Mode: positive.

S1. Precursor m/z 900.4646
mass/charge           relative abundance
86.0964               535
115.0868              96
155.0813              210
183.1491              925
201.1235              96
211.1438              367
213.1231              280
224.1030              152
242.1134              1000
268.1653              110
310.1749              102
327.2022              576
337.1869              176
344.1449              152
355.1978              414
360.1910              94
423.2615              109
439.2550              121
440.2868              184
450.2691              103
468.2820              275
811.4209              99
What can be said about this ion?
Fragments with one fitting formula: 115.0868 C5H11N2O+, 86.0964 C5H12N+. Often a marker: 86.0964 (leucine or isoleucine immonium); isomers are possible. No confident formula. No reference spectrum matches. Elutes at 2.7 min.

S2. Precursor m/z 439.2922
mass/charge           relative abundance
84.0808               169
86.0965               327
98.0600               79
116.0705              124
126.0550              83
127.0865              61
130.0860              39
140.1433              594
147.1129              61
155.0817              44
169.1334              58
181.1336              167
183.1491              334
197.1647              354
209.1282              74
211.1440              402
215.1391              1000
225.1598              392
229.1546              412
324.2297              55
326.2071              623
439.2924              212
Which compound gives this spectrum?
Likely formula C22H38N4O5 ([M+H]+, ion C22H39N4O5+). Likely class: Polypeptides. This scan alone may not settle the call. Elutes at 2.7 min.

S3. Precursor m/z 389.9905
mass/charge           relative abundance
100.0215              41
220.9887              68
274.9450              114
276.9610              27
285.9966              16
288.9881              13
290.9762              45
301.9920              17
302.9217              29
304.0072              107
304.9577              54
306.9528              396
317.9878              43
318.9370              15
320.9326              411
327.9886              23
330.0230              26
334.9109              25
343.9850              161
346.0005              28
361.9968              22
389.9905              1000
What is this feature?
Precursor loses CH2O2 to 343.9850. Tentative composition C16H13BrN3O2S+. Elutes at 2.7 min.

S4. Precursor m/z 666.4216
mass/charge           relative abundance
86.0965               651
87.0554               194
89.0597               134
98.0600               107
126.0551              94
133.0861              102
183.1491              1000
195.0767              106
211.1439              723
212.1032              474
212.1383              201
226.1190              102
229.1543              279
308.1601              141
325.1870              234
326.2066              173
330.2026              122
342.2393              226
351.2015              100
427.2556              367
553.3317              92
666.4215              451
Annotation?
Likely formula C32H55N7O8 ([M+H]+, ion C32H56N7O8+). Elutes at 2.7 min.

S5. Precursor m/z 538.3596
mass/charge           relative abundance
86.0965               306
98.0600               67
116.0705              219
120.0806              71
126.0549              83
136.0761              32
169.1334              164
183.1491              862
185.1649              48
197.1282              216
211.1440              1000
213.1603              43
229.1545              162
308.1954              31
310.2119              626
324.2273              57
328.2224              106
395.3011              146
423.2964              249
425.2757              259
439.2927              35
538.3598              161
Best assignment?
Likely formula C27H47N5O6 ([M+H]+, ion C27H48N5O6+). This scan alone may not settle the call. Elutes at 2.8 min.

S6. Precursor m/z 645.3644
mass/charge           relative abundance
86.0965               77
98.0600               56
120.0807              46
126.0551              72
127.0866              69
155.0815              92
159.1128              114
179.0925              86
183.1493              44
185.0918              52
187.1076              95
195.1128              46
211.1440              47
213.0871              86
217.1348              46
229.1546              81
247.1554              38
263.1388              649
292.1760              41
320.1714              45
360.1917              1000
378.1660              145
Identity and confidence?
Tentative composition C32H49N6O8+. This ion alone may not settle the call. Elutes at 2.8 min.

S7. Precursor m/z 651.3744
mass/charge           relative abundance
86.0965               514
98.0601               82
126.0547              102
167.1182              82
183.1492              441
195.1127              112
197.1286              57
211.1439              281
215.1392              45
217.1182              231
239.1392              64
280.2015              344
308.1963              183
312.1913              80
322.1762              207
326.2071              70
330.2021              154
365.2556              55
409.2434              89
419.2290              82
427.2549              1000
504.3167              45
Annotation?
Fragments with one fitting formula: 167.1182 C9H15N2O+, 98.0601 C5H8NO+, 86.0965 C5H12N+. Often a marker: 86.0965 (leucine or isoleucine immonium); isomers are possible. No confident formula. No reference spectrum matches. Elutes at 2.8 min.

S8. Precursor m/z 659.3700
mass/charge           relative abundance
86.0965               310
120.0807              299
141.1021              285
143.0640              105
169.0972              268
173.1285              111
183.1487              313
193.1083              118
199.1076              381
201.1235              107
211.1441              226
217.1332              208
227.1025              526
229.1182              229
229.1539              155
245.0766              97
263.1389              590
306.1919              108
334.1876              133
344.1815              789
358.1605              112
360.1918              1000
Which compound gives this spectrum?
Fragments with one fitting formula: 173.1285 C8H17N2O2+, 169.0972 C8H13N2O2+, 141.1021 C7H13N2O+, 120.0807 C8H10N+, 86.0965 C5H12N+. Often a marker: 120.0807 (phenylalanine immonium), 86.0965 (leucine or isoleucine immonium); isomers are possible. No confident formula. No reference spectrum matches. Elutes at 2.8 min.

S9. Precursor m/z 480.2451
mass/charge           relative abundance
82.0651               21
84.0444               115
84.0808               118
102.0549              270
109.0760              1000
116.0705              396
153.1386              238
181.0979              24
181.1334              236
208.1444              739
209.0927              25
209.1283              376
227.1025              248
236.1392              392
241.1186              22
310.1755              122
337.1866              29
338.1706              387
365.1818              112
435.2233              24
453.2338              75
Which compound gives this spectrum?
Tentative composition C25H35N3NaO5+. This ion alone may not settle the call. Elutes at 2.8 min.

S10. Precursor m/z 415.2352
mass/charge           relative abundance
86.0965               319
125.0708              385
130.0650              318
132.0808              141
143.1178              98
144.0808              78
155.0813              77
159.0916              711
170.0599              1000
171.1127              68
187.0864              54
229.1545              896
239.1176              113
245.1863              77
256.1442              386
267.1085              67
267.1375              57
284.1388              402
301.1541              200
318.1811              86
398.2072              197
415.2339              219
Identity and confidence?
Precursor loses NH3 to 398.2072. [M+H]+ of C22H30N4O4; a weak lead is CCC(C)C(NC(=O)C1CCCN1C(=O)C(N)Cc1c[nH]c2ccccc12)C(=O)O or something close to it. Elutes at 2.8 min.
Possible structures for C22H30N4O4 [M+H]+ (probability): CCC(C)C(NC(=O)C1CCCN1C(=O)C(N)Cc1c[nH]c2ccccc12)C(=O)O 0.10; CC(C)CC(NC(=O)C1CCCN1C(=O)C(N)Cc1c[nH]c2ccccc12)C(=O)O 0.06; something else 0.84

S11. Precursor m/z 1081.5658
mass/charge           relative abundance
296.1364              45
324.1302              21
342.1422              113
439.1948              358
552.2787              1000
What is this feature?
Tentative composition C54H78N10NaO12+. Some main peaks are unassigned, so the spectrum may be mixed. Elutes at 2.8 min.

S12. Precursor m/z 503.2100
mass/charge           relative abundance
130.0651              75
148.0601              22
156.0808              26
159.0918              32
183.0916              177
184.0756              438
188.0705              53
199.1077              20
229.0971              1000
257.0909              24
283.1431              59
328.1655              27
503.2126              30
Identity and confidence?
Fragments with one fitting formula: 130.0651 C9H8N+. No confident formula. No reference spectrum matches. Elutes at 2.8 min.

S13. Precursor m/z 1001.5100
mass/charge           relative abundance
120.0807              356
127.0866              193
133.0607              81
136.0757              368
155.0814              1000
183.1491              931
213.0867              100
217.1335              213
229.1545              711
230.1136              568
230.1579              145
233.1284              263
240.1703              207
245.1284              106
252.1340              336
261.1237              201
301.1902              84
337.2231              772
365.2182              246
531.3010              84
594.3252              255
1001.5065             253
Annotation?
[M+H]+ of C50H68N10O12; a weak lead is CCC(C)C(NC(=O)C1CCCN1C(=O)CNC(=O)C1CCCN1C(=O)C(Cc1ccccc1)NC(=O)C1CCCN1C(=O)C(N)Cc1ccc(O)cc1)C(=O)N1CCCC1C(=O)NC(CC(N)=O)C(=O)O or something close to it. Elutes at 2.8 min.
Possible structures for C50H68N10O12 [M+H]+ (probability): CCC(C)C(NC(=O)C1CCCN1C(=O)CNC(=O)C1CCCN1C(=O)C(Cc1ccccc1)NC(=O)C1CCCN1C(=O)C(N)Cc1ccc(O)cc1)C(=O)N1CCCC1C(=O)NC(CC(N)=O)C(=O)O 0.39; something else 0.61

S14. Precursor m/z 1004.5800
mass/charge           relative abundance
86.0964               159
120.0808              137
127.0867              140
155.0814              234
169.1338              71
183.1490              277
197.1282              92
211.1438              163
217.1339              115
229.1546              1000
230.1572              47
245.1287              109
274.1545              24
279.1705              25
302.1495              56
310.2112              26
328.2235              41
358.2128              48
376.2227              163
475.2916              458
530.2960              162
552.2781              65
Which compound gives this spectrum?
Fragments with one fitting formula: 169.1338 C9H17N2O+, 155.0814 C7H11N2O2+, 127.0867 C6H11N2O+, 120.0808 C8H10N+, 86.0964 C5H12N+. Often a marker: 86.0964 (leucine or isoleucine immonium); isomers are possible. No confident formula. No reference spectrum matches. Elutes at 2.8 min.

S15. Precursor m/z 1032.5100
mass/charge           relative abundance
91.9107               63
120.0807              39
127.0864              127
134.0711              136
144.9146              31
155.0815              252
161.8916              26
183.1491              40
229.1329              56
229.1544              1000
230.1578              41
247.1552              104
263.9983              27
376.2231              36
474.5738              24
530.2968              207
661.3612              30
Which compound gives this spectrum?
Fragments with one fitting formula: 155.0815 C7H11N2O2+, 134.0711 C7H8N3+. No confident formula. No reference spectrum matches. Elutes at 2.8 min.

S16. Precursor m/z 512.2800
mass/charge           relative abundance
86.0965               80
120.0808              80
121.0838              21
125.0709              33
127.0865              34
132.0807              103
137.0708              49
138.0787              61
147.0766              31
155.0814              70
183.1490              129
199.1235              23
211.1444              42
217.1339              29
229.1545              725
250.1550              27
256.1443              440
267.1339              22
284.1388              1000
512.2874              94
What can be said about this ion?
Fragments with one fitting formula: 155.0814 C7H11N2O2+, 132.0807 C9H10N+, 120.0808 C8H10N+, 86.0965 C5H12N+. No confident formula. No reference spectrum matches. Elutes at 2.8 min.

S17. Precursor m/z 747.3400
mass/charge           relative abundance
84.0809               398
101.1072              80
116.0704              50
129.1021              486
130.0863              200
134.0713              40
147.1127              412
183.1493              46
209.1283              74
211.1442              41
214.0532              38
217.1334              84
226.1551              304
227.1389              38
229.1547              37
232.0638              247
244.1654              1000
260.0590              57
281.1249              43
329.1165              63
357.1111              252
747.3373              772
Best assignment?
Fragments with one fitting formula: 147.1127 C6H15N2O2+, 130.0863 C6H12NO2+, 129.1021 C6H13N2O+, 101.1072 C5H13N2+, 84.0809 C5H10N+. Often a marker: 84.0809 (lysine or pipecolate immonium); isomers are possible. No confident formula. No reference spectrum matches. Elutes at 2.8 min.

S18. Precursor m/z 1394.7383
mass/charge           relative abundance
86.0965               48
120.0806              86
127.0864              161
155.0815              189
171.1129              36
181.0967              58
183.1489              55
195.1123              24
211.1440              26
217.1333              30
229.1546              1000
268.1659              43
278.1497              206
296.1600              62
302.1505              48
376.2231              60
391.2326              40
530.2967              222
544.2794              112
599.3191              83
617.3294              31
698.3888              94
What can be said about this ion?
Fragments with one fitting formula: 155.0815 C7H11N2O2+, 120.0806 C8H10N+. No confident formula. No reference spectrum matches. Elutes at 2.8 min.

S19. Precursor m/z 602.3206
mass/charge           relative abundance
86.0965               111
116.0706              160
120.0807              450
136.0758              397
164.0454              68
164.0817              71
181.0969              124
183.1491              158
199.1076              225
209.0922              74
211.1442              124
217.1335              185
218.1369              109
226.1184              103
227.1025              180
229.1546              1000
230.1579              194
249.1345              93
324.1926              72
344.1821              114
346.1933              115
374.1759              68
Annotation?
Likely formula C30H43N5O8 ([M+H]+, ion C30H44N5O8+). This scan alone may not settle the call. Elutes at 2.8 min.

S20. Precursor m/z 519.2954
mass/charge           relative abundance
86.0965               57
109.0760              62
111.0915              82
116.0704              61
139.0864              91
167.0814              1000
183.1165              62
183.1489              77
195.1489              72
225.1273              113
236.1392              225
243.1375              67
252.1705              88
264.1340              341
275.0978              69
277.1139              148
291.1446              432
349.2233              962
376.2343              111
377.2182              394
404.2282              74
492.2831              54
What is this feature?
Tentative composition C30H39N4O4+. Elutes at 2.8 min.
Possible structures for C30H38N4O4 [M+H]+ (probability): Epelsiban, CCC(C)C1C(=O)NC(C2Cc3ccccc3C2)C(=O)N1C(C(=O)N1CCOCC1)c1ccc(C)nc1C 0.41; something else 0.59

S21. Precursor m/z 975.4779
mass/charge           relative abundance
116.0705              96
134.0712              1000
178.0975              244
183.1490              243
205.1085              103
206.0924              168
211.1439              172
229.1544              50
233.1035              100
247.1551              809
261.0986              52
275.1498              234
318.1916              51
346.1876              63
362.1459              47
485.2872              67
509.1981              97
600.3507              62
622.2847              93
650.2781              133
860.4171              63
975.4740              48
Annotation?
Fragments with one fitting formula: 134.0712 C7H8N3+, 116.0705 C5H10NO2+. No confident formula. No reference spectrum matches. Elutes at 2.9 min.

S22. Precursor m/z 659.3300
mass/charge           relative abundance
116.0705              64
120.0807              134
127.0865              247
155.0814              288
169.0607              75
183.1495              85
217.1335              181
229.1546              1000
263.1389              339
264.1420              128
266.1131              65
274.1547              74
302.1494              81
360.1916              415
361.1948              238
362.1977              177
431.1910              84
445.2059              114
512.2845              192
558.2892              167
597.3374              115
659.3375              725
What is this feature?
Fragments with one fitting formula: 169.0607 C7H9N2O3+, 155.0814 C7H11N2O2+, 127.0865 C6H11N2O+, 120.0807 C8H10N+, 116.0705 C5H10NO2+. No confident formula. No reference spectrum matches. Elutes at 2.9 min.

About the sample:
Sample origin: Pseudomonas
Instrument: Q Exactive
Data set: Fractions Pseudomonas
